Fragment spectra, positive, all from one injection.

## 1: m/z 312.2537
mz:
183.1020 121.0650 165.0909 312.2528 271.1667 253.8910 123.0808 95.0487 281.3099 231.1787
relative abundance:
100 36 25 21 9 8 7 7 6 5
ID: [M+NH4]+ of C18H30O3; a weak lead is NP-40, CC(C)(C)CC(C)(C)c1ccc(OCCOCCO)cc1 or something close to it. RT 3.9 min.
Structure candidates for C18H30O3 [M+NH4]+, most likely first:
  NP-40, CC(C)(C)CC(C)(C)c1ccc(OCCOCCO)cc1, p=0.43
  something else, p=0.57
Fragment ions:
  95.0487 C6H7O+
  121.0650 C8H9O+
  123.0808 C8H11O+
  165.0909 C10H13O2+
  183.1020 C10H15O3+
  312.2528 precursor

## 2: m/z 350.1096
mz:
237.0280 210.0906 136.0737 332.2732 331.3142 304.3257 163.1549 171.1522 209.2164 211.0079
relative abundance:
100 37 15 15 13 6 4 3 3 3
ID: Unassigned. RT 2.5 min.

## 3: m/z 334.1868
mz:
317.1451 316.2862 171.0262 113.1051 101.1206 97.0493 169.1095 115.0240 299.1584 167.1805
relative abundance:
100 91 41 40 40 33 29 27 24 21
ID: Ion formula C15H28NO7+; adduct and structure open. This scan alone may not settle the call. RT 3.6 min.

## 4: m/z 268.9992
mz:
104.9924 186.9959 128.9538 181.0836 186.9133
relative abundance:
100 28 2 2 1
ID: Likely salt cluster ion: C6H9O6Na4+. RT 2.8 min.

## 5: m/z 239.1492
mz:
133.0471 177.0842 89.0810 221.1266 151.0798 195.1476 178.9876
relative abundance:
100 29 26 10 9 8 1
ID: Ion formula C10H23O6+; adduct and structure open. This scan alone may not settle the call. Much of the strong signal is not assigned to this ion. RT 2.4 min.

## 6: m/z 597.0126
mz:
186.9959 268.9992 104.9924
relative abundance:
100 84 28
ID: Likely salt cluster ion: C14H21O14Na8+. RT 2.6 min.

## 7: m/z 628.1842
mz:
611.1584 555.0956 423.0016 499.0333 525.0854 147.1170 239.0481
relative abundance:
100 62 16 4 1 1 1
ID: Neutral losses: NH3 to 611.1584. Tentative formulas, best first: C22H34N3O18+ (100% of fragment height). Assuming C22H34N3O18+: fragments: 611.1584 C22H31N2O18+, 555.0956 C18H23N2O18+, 423.0016 C8H11N2O18+. RT 4.1 min.

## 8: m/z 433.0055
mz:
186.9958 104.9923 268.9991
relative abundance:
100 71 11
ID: Likely salt cluster ion: C10H15O10Na6+. RT 2.7 min.

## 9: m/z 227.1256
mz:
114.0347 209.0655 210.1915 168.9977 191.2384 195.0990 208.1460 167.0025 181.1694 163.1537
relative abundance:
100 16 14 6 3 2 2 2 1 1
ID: Ion formula probably C8H15N6O2+. This ion alone may not settle the call. RT 2.4 min.

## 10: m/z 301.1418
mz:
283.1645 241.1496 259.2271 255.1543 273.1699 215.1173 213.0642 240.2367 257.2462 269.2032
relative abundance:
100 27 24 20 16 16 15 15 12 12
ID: Ion formula probably C16H22NaO4+. This scan alone may not settle the call. RT 2.9 min.

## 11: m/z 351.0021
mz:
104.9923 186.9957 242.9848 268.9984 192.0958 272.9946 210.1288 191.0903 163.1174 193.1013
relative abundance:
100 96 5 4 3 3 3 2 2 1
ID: Likely salt cluster ion: C8H12O8Na5+. RT 2.7 min.

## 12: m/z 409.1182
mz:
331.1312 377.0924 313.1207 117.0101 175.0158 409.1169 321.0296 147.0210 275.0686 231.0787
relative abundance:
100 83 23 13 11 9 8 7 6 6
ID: Likely metal adduct ion. RT 4.3 min.

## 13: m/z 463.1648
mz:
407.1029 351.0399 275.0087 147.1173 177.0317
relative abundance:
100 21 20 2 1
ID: Neutral losses: C4H8 to 407.1029. Tentative formulas, best first: C20H33O8P2+ (100% of fragment height). RT 3.7 min.

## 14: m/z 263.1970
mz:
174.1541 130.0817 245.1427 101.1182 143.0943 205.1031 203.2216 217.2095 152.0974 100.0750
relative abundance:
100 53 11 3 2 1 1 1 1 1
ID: Ion formula C12H27N2O4+; adduct and structure open. This scan alone may not settle the call. Much of the strong signal is not assigned to this ion. RT 3.0 min.

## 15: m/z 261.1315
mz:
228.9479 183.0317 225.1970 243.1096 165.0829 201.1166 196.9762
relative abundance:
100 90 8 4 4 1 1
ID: Ion formula C10H22NaO6+; adduct and structure open. This ion alone may not settle the call. Much of the strong signal is not assigned to this ion. RT 2.5 min.

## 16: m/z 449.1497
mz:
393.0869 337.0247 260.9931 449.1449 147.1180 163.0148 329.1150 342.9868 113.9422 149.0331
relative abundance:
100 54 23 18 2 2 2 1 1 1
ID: Neutral losses: C4H8 to 393.0869. RT 3.4 min.

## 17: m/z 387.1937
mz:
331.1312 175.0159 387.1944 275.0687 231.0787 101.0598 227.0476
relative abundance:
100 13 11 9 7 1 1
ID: Neutral losses: C4H8 to 331.1312. Tentative formulas, best first: C19H32O6P+ (100% of fragment height); C24H28NaO3+ (100% of fragment height). Assuming C19H32O6P+: main product ions: 331.1312 C15H24O6P+, 275.0687 C11H16O6P+, 231.0787 C10H16O4P+, 175.0159 C6H8O4P+. RT 3.8 min.

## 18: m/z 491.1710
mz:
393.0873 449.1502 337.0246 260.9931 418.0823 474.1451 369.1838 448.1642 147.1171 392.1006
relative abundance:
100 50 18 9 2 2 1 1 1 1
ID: No confident match or formula. RT 4.0 min.

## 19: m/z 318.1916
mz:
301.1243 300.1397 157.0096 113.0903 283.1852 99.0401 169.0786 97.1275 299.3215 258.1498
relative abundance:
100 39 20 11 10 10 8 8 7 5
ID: Ion formula C15H28NO6+; adduct and structure open. This scan alone may not settle the call. Much of the strong signal is not assigned to this ion. RT 3.8 min.

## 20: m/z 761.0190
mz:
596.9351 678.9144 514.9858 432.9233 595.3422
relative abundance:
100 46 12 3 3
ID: Likely salt cluster ion: C18H27O18Na10+. This scan alone may not settle the call. RT 2.7 min.

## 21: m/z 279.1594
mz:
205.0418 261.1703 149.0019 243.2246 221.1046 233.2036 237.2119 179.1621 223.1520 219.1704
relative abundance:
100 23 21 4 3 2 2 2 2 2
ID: Ion formula C16H23O4+; adduct and structure open. This scan alone may not settle the call. Much of the strong signal is not assigned to this ion. RT 4.2 min.

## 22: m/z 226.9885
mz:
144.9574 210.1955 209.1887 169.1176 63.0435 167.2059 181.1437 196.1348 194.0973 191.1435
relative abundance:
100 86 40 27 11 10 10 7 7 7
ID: Likely salt cluster ion: C4H7O5Na4+. This scan alone may not settle the call. RT 2.8 min.

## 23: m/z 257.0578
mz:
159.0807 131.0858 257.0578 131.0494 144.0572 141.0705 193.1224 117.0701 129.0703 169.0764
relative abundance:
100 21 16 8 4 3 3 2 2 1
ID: Neutral losses: H3PO4 to 159.0807. Tentative formulas, best first: C11H14O5P+ (90% of fragment height); C12H14ClO4+ (90% of fragment height); C13H14KO3+ (90% of fragment height). Top candidate: [M+H]+ of C11H13O5P. Assuming C11H14O5P+: fragments: 159.0807 C11H11O+, 131.0858 C10H11+, 131.0494 C9H7O+. RT 3.0 min.

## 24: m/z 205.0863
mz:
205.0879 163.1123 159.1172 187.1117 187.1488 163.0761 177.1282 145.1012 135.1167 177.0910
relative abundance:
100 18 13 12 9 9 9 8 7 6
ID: Ion formula probably C12H13O3+. This scan alone may not settle the call. RT 3.4 min.

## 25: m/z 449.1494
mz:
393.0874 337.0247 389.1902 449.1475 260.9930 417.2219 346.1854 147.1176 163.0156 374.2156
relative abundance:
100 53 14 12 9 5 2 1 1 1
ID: Neutral losses: C4H8 to 393.0874. Tentative formulas, best first: C19H31O8P2+ (73% of fragment height); C20H25N4O6S+ (69% of fragment height); C24H27NaO5P+ (73% of fragment height). RT 2.4 min.

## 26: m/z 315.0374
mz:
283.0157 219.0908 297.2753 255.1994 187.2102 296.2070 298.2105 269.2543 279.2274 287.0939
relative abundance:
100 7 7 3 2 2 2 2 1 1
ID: Ion formula probably C7H18NaO8P2+. This scan alone may not settle the call. RT 2.4 min.

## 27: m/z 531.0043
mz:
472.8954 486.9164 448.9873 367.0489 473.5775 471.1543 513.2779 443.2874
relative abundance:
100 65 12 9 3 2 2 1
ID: Likely inorganic or metal-containing ion. This scan alone may not settle the call. RT 2.8 min.

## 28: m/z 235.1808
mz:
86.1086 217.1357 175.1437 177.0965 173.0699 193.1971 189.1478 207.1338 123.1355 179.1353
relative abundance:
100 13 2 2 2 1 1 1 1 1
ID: Ion formula probably C14H23N2O+. This scan alone may not settle the call. RT 4.0 min.

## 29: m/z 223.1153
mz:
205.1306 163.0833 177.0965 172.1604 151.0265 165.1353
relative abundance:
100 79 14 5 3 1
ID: Ion formula C13H19OS+; adduct and structure open. This scan alone may not settle the call. Much of the strong signal is not assigned to this ion. RT 3.8 min.

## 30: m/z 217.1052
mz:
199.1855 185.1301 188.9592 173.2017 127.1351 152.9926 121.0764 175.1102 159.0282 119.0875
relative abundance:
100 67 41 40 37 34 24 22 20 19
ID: Low-mass fragments fit 121.0764 C7H9N2+. RT 2.5 min.

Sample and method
Species: Homo sapiens
MS platform: LTQ Velos ETD
Preparation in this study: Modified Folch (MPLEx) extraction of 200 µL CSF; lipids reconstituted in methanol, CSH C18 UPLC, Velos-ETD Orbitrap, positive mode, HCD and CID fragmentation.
Method: lipidomics LC-MS/MS positive mode
Material: cerebrospinal fluid
Clinical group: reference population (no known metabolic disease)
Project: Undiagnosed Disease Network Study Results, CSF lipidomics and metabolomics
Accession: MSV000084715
